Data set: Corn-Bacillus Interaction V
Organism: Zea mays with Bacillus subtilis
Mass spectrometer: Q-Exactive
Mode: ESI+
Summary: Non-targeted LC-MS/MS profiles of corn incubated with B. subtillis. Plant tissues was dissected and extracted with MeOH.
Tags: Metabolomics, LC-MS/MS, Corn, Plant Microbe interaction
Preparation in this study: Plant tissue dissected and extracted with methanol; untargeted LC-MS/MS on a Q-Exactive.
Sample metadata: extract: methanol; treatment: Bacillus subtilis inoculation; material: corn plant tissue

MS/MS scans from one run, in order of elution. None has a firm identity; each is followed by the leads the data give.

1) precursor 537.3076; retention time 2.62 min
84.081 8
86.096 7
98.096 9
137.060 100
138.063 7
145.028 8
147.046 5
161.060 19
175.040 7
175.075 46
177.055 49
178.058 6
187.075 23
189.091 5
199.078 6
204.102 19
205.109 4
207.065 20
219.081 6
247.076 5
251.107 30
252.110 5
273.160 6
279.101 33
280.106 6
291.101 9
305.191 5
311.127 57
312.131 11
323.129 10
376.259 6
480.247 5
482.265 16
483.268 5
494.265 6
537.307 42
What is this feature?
Small ions: 98.096 C6H12N+, 86.096 C5H12N+, 84.081 C5H10N+. Ranked ion formulas (unconfirmed): C30H41N4O5+ (score 0.08, explains 93%).

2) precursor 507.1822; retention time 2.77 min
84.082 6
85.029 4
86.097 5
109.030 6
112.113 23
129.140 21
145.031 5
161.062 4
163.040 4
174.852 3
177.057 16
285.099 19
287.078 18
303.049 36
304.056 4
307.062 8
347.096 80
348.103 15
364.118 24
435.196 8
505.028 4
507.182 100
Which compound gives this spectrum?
Small ions: 86.097 C5H12N+, 85.029 C4H5O2+, 84.082 C5H10N+.

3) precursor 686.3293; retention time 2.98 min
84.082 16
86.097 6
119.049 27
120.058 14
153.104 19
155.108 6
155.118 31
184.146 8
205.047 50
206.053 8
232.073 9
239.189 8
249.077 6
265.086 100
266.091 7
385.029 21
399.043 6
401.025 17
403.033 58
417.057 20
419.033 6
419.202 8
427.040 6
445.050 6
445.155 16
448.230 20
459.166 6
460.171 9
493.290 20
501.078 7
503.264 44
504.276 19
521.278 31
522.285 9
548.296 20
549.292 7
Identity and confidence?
Small ions: 155.118 C8H15N2O+, 86.097 C5H12N+, 84.082 C5H10N+.

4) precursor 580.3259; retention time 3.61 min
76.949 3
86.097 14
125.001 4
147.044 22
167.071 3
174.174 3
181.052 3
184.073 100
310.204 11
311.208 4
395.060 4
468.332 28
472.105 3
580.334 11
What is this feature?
Small ions: 86.097 C5H12N+. Ranked ion formulas (unconfirmed): C27H51NO10P+ (score 0.48, explains 78%).

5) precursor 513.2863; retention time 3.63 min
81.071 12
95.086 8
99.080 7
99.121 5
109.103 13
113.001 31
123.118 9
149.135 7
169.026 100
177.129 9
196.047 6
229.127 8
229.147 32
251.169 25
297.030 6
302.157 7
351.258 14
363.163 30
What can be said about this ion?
Small ions: 95.086 C7H11+, 81.071 C6H9+.

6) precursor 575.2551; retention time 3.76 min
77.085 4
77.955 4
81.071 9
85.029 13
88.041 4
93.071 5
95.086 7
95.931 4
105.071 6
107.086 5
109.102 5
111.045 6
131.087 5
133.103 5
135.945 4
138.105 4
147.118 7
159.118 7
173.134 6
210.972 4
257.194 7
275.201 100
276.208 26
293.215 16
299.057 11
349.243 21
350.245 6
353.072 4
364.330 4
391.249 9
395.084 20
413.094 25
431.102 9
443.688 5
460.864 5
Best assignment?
Small ions: 111.045 C6H7O2+, 109.102 C8H13+, 105.071 C8H9+, 95.086 C7H11+, 93.071 C7H9+, 85.029 C4H5O2+, 81.071 C6H9+.

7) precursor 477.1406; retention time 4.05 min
81.071 3
95.086 3
133.103 3
137.061 11
147.045 3
152.927 3
157.105 3
249.187 3
277.184 12
301.846 3
304.267 14
305.271 4
313.070 81 C17H13O6+ (loss of C6H12O5)
314.079 12 C17H14O6+•
323.055 31
324.062 4
325.074 3
329.068 4
339.050 21
351.054 6
353.071 5
367.087 4
395.077 100 C21H15O8+ (loss of C2H10O3)
396.079 24
397.092 3
409.095 9
410.100 4
413.095 11
414.092 3
427.110 4
Identity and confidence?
Best ion formula, uncertain: C23H25O11+. Estimated probability 0.51.

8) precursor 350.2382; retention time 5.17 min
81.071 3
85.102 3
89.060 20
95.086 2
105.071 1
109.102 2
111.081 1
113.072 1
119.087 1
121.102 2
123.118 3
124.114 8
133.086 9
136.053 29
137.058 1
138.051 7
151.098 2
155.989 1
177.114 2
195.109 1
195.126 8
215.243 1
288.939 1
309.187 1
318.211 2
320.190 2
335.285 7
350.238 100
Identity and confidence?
Small ions: 133.086 C6H13O3+, 95.086 C7H11+, 89.060 C4H9O2+, 85.102 C6H13+, 81.071 C6H9+.

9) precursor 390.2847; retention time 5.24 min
79.054 6 C6H7+
81.071 7 C6H9+
83.086 9 C6H11+
93.070 7 C7H9+
95.086 9 C7H11+
97.101 9 C7H13+
99.080 10 C6H11O+
107.086 9 C8H11+
109.101 10 C8H13+
119.085 5 C9H11+
121.101 9 C9H13+
125.096 12 C8H13O+
133.103 4
135.083 4
137.096 9 C9H13O+
139.112 6 C9H15O+
147.119 5
149.023 91 C8H5O3+
149.098 4
150.029 4
151.112 7 C10H15O+
167.034 9 C8H7O4+
167.109 8
171.102 10 C9H15O3+
184.076 5
193.123 27 C12H17O2+ (loss of C8H23NO4)
194.128 4
291.195 10 C18H27O3+ (loss of C2H13NO3)
307.226 13 C19H31O3+ (loss of CH9NO3)
323.221 26 C19H31O4+ (loss of CH9NO2)
324.226 8
349.235 100
350.239 26
351.249 4
355.248 19 C20H35O5+ (loss of H2O + NH3)
356.258 5
Annotation?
Likely formula C20H36O6 ([M+NH4]+, ion C20H40NO6+). Estimated probability 0.94.

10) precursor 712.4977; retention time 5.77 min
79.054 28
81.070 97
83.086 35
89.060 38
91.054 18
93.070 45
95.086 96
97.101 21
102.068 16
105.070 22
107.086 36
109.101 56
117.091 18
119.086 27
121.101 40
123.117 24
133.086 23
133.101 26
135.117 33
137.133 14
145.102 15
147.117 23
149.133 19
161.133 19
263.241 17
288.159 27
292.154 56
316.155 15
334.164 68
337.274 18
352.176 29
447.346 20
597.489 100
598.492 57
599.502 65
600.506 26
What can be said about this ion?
Best ion formula, uncertain: C40H72O8P+. What was isolated is the M+1 isotope of that ion. Estimated probability 0.69.

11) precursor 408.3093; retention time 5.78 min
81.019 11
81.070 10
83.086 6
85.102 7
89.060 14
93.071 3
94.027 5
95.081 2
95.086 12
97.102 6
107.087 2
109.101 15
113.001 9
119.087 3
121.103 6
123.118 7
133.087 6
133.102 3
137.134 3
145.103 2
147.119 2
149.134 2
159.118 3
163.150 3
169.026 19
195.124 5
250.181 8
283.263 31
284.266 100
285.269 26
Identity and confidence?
Small ions: 109.101 C8H13+, 97.102 C7H13+, 95.086 C7H11+, 89.060 C4H9O2+, 85.102 C6H13+, 83.086 C6H11+, 81.070 C6H9+.

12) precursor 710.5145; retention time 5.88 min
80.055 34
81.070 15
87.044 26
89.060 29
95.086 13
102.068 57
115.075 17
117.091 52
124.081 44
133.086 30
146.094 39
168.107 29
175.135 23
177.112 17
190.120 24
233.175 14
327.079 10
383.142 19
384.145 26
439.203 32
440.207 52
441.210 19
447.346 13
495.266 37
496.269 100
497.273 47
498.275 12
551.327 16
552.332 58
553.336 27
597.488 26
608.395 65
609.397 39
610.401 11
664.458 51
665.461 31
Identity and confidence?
Best ion formula, uncertain: C40H73NO7P+. This ion alone may not settle the call.

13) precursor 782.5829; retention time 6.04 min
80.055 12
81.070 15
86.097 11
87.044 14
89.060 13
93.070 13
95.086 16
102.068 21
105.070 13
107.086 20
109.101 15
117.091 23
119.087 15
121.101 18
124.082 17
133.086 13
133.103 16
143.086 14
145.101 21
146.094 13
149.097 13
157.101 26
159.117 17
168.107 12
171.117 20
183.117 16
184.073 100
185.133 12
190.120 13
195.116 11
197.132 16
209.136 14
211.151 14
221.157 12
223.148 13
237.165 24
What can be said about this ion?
Small ions: 171.117 C13H15+, 159.117 C12H15+, 157.101 C12H13+, 149.097 C10H13O+, 145.101 C11H13+, 143.086 C11H11+, 121.101 C9H13+, 117.091 C6H13O2+, 109.101 C8H13+, 107.086 C8H11+, 105.070 C8H9+, 95.086 C7H11+, 93.070 C7H9+, 89.060 C4H9O2+, 87.044 C4H7O2+, 86.097 C5H12N+, 81.070 C6H9+.

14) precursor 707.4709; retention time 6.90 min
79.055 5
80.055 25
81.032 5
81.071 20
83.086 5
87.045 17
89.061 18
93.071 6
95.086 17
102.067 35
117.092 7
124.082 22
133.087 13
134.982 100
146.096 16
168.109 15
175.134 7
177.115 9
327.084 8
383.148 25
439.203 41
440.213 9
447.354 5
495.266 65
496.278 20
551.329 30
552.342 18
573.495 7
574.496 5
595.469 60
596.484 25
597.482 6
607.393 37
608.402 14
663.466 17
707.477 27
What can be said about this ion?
Small ions: 146.096 C10H12N+, 117.092 C6H13O2+, 95.086 C7H11+, 93.071 C7H9+, 87.045 C4H7O2+, 83.086 C6H11+.
